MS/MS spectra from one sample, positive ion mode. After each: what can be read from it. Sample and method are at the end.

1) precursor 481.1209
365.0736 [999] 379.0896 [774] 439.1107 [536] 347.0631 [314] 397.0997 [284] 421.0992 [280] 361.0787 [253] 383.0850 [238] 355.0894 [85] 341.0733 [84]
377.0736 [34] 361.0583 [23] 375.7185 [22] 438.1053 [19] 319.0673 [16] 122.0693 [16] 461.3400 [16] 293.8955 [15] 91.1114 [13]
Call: Neutral losses: C2H2O to 439.1107, C2H4O2 to 421.0992. Candidate ion formulas, none certain: C19H21N4O11+ (93% of fragment height). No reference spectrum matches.

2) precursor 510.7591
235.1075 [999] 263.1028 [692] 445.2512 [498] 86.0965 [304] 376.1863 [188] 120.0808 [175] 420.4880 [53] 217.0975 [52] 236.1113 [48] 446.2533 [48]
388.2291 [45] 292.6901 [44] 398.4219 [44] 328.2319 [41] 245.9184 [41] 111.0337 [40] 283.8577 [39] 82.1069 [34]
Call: By mass alone: 120.0808 C8H10N+, 86.0965 C5H12N+. Often a marker: 120.0808 (phenylalanine immonium), 86.0965 (leucine or isoleucine immonium); isomers are possible. No formula scored well. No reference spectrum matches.

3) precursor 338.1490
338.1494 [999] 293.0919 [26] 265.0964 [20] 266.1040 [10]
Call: Likely Zolpidem carboxylic acid, Cc1ccc2nc(-c3ccc(C(=O)O)cc3)c(CC(=O)N(C)C)n2c1 or a close isomer (C19H19N3O3, [M+H]+). Class: Azoles.
Candidates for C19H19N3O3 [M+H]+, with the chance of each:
- Zolpidem carboxylic acid, Cc1ccc2nc(-c3ccc(C(=O)O)cc3)c(CC(=O)N(C)C)n2c1, p=0.47
- Cc1ccc(-c2nc3ccc(C(=O)O)cn3c2CC(=O)N(C)C)cc1, p=0.22
- none of these, p=0.31
Peak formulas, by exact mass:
- 338.1494 precursor
- 293.0919 C17H13N2O3+ (C2H7N lost)
- 266.1040 C16H14N2O2+•
- 265.0964 C16H13N2O2+ (C3H7NO lost)

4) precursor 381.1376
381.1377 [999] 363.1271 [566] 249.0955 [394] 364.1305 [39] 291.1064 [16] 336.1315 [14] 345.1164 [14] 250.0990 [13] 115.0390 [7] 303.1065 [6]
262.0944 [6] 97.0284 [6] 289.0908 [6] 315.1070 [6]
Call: Neutral losses: H2O to 363.1271, C5H8O4 to 249.0955. Candidate ion formulas, none certain: C18H23FN2O4P+ (87% of fragment height). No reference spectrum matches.

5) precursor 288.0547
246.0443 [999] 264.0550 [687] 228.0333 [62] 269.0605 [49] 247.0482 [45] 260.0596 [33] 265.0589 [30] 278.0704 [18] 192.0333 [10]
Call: Neutral losses: C2H2O to 246.0443. Candidate ion formulas, none certain: C13H16Cl2NO2+ (76% of fragment height); C11H14NO6S+ (76% of fragment height). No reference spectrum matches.

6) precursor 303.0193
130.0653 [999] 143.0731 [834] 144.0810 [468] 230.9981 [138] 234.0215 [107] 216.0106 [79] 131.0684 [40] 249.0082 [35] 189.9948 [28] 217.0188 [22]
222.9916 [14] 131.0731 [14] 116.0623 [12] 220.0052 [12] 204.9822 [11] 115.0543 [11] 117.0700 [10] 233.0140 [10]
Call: No formula scored well. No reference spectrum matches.

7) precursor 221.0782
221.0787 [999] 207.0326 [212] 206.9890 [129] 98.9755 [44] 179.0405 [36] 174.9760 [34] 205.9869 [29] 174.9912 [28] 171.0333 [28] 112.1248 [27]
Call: Reads as magnesium adduct ion (MgC8H18O3Cl+).

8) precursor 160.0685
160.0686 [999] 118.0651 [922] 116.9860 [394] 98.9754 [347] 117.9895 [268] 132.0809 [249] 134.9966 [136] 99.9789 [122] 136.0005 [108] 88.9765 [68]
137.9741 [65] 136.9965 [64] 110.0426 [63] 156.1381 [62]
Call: No formula scored well. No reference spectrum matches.

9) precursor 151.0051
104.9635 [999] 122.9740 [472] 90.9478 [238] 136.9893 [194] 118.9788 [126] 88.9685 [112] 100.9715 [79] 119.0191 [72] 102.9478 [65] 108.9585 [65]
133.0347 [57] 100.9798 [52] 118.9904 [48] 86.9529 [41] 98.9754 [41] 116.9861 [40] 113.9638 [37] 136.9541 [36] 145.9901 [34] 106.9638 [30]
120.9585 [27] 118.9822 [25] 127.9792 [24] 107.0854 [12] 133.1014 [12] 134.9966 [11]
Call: Likely inorganic or metal-containing ion.

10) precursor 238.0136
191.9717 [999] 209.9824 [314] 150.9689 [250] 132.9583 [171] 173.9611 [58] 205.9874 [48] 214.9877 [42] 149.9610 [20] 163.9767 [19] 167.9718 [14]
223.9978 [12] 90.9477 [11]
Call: Likely inorganic or metal-containing ion.

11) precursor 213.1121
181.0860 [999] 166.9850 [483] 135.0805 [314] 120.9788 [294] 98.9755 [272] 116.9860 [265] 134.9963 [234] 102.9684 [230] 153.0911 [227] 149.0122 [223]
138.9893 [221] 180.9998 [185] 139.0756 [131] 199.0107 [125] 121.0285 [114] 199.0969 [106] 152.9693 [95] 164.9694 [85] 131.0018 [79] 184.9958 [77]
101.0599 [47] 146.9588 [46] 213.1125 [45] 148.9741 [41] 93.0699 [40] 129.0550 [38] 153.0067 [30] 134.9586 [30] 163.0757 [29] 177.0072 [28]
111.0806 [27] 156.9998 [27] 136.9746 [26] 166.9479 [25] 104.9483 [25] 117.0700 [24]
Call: Tentative composition C11H17O4+. Much of the strong signal is not assigned to this ion.

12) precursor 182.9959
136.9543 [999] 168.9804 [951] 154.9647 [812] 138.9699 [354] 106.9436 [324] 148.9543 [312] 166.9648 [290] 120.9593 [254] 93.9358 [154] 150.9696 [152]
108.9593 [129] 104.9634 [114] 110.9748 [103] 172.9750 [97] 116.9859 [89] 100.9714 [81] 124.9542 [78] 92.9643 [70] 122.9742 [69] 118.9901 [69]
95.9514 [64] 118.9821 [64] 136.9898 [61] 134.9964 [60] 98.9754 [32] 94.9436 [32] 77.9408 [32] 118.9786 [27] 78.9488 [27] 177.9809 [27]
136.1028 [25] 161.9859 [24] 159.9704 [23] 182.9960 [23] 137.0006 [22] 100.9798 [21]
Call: Likely inorganic or metal-containing ion.

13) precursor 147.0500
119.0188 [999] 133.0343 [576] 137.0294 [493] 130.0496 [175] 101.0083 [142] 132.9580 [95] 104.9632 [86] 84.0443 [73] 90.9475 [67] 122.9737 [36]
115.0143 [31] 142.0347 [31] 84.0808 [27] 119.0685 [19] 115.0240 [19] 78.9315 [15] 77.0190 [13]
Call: Neutral losses: C2H4 to 119.0188, C2H6O to 101.0083. No formula scored well. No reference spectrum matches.

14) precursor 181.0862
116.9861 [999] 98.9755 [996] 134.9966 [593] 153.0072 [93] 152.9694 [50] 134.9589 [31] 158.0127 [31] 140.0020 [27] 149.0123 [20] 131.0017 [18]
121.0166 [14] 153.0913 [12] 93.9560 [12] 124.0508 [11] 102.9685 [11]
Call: Tentative composition C10H13O3+. Possibly formed in the source. Much of the strong signal is not assigned to this ion.

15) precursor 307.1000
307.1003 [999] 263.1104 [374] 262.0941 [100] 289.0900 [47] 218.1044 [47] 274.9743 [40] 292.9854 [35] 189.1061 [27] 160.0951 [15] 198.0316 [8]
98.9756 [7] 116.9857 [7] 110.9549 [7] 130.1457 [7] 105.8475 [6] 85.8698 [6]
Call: Neutral losses: H2O to 289.0900, CO2 to 263.1104. No formula scored well. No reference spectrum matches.

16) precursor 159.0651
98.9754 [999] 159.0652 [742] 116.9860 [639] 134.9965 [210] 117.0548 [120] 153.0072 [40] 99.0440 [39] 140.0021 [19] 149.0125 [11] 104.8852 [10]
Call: Tentative composition C7H11O4+. The call may need more than this one scan. Much of the strong signal is not assigned to this ion.
